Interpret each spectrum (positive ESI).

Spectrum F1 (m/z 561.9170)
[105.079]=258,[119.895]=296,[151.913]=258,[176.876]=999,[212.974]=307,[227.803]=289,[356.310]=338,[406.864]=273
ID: Likely inorganic or metal-containing ion. Observed at 12.6 min. Collision energy 35.

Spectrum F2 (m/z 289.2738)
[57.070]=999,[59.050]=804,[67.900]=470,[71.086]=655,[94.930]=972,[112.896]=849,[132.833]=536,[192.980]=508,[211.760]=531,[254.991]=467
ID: Ion formula probably C17H37O3+. Some main peaks are unassigned, so the spectrum may be mixed. Observed at 13.1 min. Collision energy 35.

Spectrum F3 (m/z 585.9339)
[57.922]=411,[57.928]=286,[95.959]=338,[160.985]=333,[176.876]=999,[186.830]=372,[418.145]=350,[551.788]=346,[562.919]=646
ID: Likely inorganic or metal-containing ion. Observed at 12.6 min. Collision energy 35.

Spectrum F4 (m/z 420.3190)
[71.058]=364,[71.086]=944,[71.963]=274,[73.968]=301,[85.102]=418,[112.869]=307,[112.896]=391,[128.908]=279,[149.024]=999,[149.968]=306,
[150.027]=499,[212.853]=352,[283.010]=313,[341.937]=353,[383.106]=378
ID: The ion is C26H43O4+. The selected precursor is its M+1 isotope peak. Observed at 12.8 min. Collision energy 35.

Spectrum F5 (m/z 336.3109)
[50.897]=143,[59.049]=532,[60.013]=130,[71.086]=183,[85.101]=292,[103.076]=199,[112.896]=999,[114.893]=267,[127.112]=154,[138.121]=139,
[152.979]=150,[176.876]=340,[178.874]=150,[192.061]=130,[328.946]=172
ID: Ion formula probably C18H42NO4+. This scan alone may not settle the call. Some main peaks are unassigned, so the spectrum may be mixed. Observed at 13.0 min. Collision energy 35.

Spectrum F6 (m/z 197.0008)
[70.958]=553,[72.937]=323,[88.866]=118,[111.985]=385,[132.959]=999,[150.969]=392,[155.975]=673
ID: Likely inorganic or metal-containing ion. Observed at 12.6 min. Collision energy 35.

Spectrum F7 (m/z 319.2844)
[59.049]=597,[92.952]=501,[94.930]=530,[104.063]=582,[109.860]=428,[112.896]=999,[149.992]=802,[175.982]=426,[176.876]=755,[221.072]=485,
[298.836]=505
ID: Ion formula probably C18H39O4+. This ion alone may not settle the call. Some main peaks are unassigned, so the spectrum may be mixed. Observed at 13.1 min. Collision energy 35.

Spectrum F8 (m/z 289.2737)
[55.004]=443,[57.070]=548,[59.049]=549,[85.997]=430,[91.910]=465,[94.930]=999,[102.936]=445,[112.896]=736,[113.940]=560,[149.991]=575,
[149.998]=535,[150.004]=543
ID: Ion formula probably C17H37O3+. This scan alone may not settle the call. Some main peaks are unassigned, so the spectrum may be mixed. Observed at 12.7 min. Collision energy 35.

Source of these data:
Organism: Vibrio cholerae
Mass spectrometer: Thermo Fusion Orbitrap
Strain: N16961 background
Material: bacterial cells
Method: hilic pos
Sample: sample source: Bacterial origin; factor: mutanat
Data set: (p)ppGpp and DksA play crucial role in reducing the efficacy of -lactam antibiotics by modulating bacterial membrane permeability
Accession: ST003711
